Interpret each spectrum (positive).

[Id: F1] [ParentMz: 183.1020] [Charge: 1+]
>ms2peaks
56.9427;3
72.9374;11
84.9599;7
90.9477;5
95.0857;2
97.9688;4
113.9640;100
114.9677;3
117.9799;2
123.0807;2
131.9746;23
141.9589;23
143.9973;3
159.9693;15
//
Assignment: Reads as inorganic or metal-containing ion. (p = 0.80). Eluted at 1.8 min.

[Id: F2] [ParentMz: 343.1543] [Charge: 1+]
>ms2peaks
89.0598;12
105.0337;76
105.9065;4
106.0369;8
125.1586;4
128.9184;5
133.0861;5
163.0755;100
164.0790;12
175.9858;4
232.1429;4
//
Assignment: [M+H]+ of C20H22O5; best candidate, uncertain: Di(propylene glycol) dibenzoate, CC(COCC(C)OC(=O)c1ccccc1)OC(=O)c1ccccc1. Likely class: Benzene and substituted derivatives. (p = 0.60). Eluted at 1.8 min.
Peak assignments: m/z 163.0755 C10H11O2+ | m/z 105.0337 C7H5O+
Possible structures for C20H22O5 [M+H]+ (probability): 60% Di(propylene glycol) dibenzoate, CC(COCC(C)OC(=O)c1ccccc1)OC(=O)c1ccccc1 | 11% 2-(2-benzoyloxypropoxy)propyl benzoate, CC(COC(=O)c1ccccc1)OCC(C)OC(=O)c1ccccc1 | 10% 3-(3-benzoyloxypropoxy)propyl benzoate, O=C(OCCCOCCCOC(=O)c1ccccc1)c1ccccc1 | 9% 2-(1-benzoyloxypropan-2-yloxy)propyl benzoate, CC(COC(=O)c1ccccc1)OC(C)COC(=O)c1ccccc1 | 10% not listed

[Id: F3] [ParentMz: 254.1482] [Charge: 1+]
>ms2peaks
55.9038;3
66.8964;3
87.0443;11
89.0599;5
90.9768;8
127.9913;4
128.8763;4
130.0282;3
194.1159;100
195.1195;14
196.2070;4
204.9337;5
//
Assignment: Small ions: 89.0599 C4H9O2+, 87.0443 C4H7O2+. Eluted at 1.9 min.

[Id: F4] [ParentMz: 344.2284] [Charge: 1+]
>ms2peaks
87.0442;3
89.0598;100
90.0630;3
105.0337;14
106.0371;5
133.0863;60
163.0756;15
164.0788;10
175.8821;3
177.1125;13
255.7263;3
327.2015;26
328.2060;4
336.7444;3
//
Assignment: Likely heptaethylene glycol, OCCOCCOCCOCCOCCOCCOCCO (C14H30O8, [M+NH4]+). Likely class: Organooxygen compounds. (p = 0.86). Eluted at 2.2 min.
Peak assignments: m/z 327.2015 C14H31O8+ loss of NH3 | m/z 177.1125 C8H17O4+ | m/z 163.0756 C10H11O2+ | m/z 133.0863 C6H13O3+ | m/z 105.0337 C7H5O+ | m/z 89.0598 C4H9O2+
Possible structures for C14H30O8 [M+NH4]+ (probability): 86% heptaethylene glycol, OCCOCCOCCOCCOCCOCCOCCO | 14% not listed

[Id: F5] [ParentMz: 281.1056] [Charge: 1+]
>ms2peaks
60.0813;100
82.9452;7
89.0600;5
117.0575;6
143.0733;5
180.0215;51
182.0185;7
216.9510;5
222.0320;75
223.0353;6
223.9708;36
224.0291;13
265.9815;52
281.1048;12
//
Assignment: C14H18ClN2O2+; most likely C14H18ClN2O2 as [M]+. No structure assigned. (p = 0.81). Eluted at 2.7 min.
Peak assignments: m/z 281.1048 C14H18ClN2O2+ precursor | m/z 222.0320 C11H9ClNO2+ loss of C3H9N | m/z 180.0215 C9H7ClNO+ | m/z 60.0813 C3H10N+
Possible structures for C14H18ClN2O2 [M]+ (probability): 8% C[N+](C)(C)C(Cc1c[nH]c2ccc(Cl)cc12)C(=O)O (in silico) | 8% C[N+](C)(C)C(Cc1c[nH]c2c(Cl)cccc12)C(=O)O (in silico) | 84% not listed

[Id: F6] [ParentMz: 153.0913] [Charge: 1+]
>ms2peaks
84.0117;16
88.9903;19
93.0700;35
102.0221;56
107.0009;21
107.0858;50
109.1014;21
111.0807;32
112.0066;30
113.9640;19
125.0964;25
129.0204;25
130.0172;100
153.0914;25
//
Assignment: The ion is C9H13O2+. This scan alone may not settle the call. Some main peaks are unassigned, so the spectrum may be mixed. Eluted at 2.7 min.

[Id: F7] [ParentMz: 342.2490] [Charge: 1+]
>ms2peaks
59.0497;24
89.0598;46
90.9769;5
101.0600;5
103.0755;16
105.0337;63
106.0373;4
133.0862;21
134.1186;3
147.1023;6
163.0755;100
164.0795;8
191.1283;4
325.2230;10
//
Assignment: C15H36NO7+; most likely C15H32O7 as [M+NH4]+. No structure assigned. This scan alone may not settle the call. (p = 0.81). Eluted at 2.8 min.
Peak assignments: m/z 325.2230 C15H33O7+ loss of NH3 | m/z 163.0755 C10H11O2+ | m/z 147.1023 C7H15O3+ | m/z 133.0862 C6H13O3+ | m/z 105.0337 C7H5O+ | m/z 103.0755 C5H11O2+ | m/z 101.0600 C5H9O2+ | m/z 89.0598 C4H9O2+ | m/z 59.0497 C3H7O+
Possible structures for C15H32O7 [M+NH4]+ (probability): 22% CCOCCOCCOCCOCCOCCOCCOC | 78% not listed

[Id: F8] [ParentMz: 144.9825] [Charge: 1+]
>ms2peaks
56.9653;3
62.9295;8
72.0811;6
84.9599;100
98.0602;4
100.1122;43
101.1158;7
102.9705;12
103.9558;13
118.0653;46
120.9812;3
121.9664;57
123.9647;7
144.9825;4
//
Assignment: Reads as inorganic or metal-containing ion. (p = 0.80). Eluted at 2.9 min.

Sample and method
Species: Homo sapiens
Acquired on: Q Exactive
Sample: material: serum
Study: U19 T1000 Serum Untargeted Metabolomics
MassIVE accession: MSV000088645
